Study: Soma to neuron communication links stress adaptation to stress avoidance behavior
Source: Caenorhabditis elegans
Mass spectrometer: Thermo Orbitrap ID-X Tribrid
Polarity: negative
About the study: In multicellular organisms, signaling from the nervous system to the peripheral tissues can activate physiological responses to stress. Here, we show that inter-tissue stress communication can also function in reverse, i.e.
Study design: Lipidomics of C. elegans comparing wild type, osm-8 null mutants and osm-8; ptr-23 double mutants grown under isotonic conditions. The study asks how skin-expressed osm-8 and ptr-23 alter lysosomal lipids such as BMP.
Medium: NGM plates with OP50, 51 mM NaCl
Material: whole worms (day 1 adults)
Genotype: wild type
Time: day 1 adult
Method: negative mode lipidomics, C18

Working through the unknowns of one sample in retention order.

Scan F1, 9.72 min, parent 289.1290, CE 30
59.0139:999[C2H3O2-] 289.1310:210[C13H21O7- (precursor)] 87.0091:137[C3H3O3-] 228.9732:122 113.0603:114[C6H9O2- loss of C7H12O5] 282.9380:102 60.0170:93 176.1420:93
ID: Ion formula probably C13H21O7-. The spectrum may be mixed.

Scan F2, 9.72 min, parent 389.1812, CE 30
59.0138:999[C2H3O2-] 69.8809:65 345.8343:65 276.1868:54
ID: Ion formula probably C18H29O9-. The spectrum may be mixed.

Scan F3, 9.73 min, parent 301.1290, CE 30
59.0138:999[C2H3O2-] 133.0444:248 87.0086:235[C3H3O3-] 87.0449:228[C4H7O2-] 65.0254:205[CH5O3-] 127.0393:202[C6H7O3- loss of C8H14O4] 125.8346:200 64.8818:187
ID: Ion formula probably C14H21O7-. The spectrum may be mixed.

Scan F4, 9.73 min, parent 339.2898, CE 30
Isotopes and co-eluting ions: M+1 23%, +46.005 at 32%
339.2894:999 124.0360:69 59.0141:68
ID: Ion formula probably C21H39O3-. A better scan would help confirm this.

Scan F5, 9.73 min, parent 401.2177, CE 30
59.0137:999[C2H3O2-] 113.0607:211[C6H9O2-] 198.9086:153 107.0231:136 286.8451:134
ID: Ion formula probably C20H33O8-. The spectrum may be mixed.

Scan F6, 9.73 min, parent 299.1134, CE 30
59.0140:999[C2H3O2-] 87.0089:888[C3H3O3-] 299.1130:848[C14H19O7- (precursor)] 57.0347:604[C3H5O-] 51.0785:542
ID: Ion formula probably C14H19O7-. The spectrum may be mixed.

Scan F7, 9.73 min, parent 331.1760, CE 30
59.0138:999[C2H3O2-] 331.1777:168[C16H27O7- (precursor)] 271.1190:136[C13H19O6- loss of C3H8O] 97.9634:75
ID: Ion formula probably C16H27O7-. The spectrum may be mixed.

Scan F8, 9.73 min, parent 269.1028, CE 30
57.0346:999[C3H5O-] 72.9930:981[C2HO3- loss of C11H16O3]
ID: Ion formula probably C13H17O6-. A better scan would help confirm this. The spectrum may be mixed.
Candidates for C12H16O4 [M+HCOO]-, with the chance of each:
  benzyl (2R)-2,3-dihydroxy-3-methylbutanoate, CC(C)(O)C(O)C(=O)OCc1ccccc1 (13%)
  not listed (87%)

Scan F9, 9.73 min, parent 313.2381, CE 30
59.0138:999[C2H3O2-] 313.2384:948[C18H33O4- (precursor)] 91.0220:424 255.1970:343[C15H27O3- loss of C3H6O] 87.0086:270[C3H3O3-]
ID: Ion formula probably C18H33O4-. Possibly formed in the source. The spectrum may be mixed.

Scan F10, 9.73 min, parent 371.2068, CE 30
59.0139:999[C2H3O2-] 87.0087:343[C3H3O3-] 371.2057:292[C19H31O7- (precursor)] 83.0119:271 274.8616:257 85.0085:254 94.0205:246
ID: Ion formula probably C19H31O7-. The spectrum may be mixed.

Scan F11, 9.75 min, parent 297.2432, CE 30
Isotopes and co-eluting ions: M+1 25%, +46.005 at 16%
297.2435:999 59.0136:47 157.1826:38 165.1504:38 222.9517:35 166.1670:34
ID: Ion formula probably C18H33O3-.

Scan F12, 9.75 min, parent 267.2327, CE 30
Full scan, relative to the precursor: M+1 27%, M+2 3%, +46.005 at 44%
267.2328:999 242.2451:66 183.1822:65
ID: The ion is C17H31O2-. A better scan would help confirm this.

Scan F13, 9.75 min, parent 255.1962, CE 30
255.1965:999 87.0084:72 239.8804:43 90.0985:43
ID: The ion is C15H27O3-. The spectrum may be mixed.

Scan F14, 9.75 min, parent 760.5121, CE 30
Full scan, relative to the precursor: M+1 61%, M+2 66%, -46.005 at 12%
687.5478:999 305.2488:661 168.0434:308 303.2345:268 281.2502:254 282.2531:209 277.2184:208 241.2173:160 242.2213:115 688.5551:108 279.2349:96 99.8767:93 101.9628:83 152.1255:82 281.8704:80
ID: The ion is C40H75NO10P-. A better scan would help confirm this.

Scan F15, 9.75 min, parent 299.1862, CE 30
59.0139:999[C2H3O2-] 299.1873:886[C16H27O5- (precursor)] 87.0089:502[C3H3O3-] 236.0161:324 103.9810:313
ID: Ion formula probably C16H27O5-. The spectrum may be mixed.

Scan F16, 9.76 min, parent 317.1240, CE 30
59.0138:999[C2H3O2-] 99.0454:493[C5H7O2-] 87.0087:325[C3H3O3-] 57.0345:195[C3H5O-] 245.2868:168 54.0268:168 113.0610:146[C6H9O2-] 257.1010:129
ID: Ion formula probably C14H21O8-. The spectrum may be mixed.

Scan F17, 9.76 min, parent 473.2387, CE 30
59.0138:999[C2H3O2-] 57.0346:183[C3H5O-] 86.9277:176 87.0089:167[C3H3O3-] 143.8212:157
ID: Ion formula probably C23H37O10-. A better scan would help confirm this. The spectrum may be mixed.

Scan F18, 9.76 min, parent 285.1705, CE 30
59.0139:999[C2H3O2-] 285.1709:460[C15H25O5- (precursor)] 66.0462:253 54.0785:244
ID: Ion formula probably C15H25O5-. The spectrum may be mixed.

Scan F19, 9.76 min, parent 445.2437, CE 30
59.0138:999[C2H3O2-] 445.2440:385[C22H37O9- (precursor)] 97.0664:303[C6H9O-] 311.7062:245 219.1536:240
ID: Ion formula probably C22H37O9-. A better scan would help confirm this. The spectrum may be mixed.

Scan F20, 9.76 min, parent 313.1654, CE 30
59.0137:999[C2H3O2-] 313.1659:363[C16H25O6- (precursor)] 255.1945:283 87.0092:282[C3H3O3-]
ID: Ion formula probably C16H25O6-. The spectrum may be mixed.

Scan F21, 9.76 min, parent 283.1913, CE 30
283.1936:999[C16H27O4- (precursor)] 239.2007:257[C15H27O2- loss of CO2] 99.0455:216[C5H7O2- loss of C11H20O2] 239.1688:191 130.0789:178[C10H10-•] 134.8335:167
ID: C16H27O4-; most likely C16H28O4 as [M-H]-. No structure assigned. The spectrum may be mixed.

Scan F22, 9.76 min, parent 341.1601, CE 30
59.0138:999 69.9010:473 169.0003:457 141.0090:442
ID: Ion formula probably C17H25O7-. The spectrum may be mixed.

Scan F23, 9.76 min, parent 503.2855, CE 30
59.0138:999[C2H3O2-] 503.2903:444[C25H43O10- (precursor)] 87.0086:412[C3H3O3-] 97.0663:346[C6H9O-] 62.0668:345 175.1590:308
ID: Ion formula probably C25H43O10-. This ion alone may not settle the call. The spectrum may be mixed.

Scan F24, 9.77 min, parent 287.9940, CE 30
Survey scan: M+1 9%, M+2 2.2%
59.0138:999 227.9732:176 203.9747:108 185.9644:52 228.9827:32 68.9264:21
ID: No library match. Candidate ion formulas, none certain: C8H8N3O5P2-, score 0.81. Top candidate: [M-H]- of C8H9N3O5P2. Under C8H8N3O5P2-: main product ions: 227.9732 C6H4N3O3P2-, 59.0138 C2H3O2-. Neutral losses: C2H4O2 to 227.9732.

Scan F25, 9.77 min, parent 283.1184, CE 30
83.0500:999[C5H7O-] 81.0344:752[C5H5O-] 239.2016:538
ID: The ion is C14H19O6-. A better scan would help confirm this. The spectrum may be mixed.
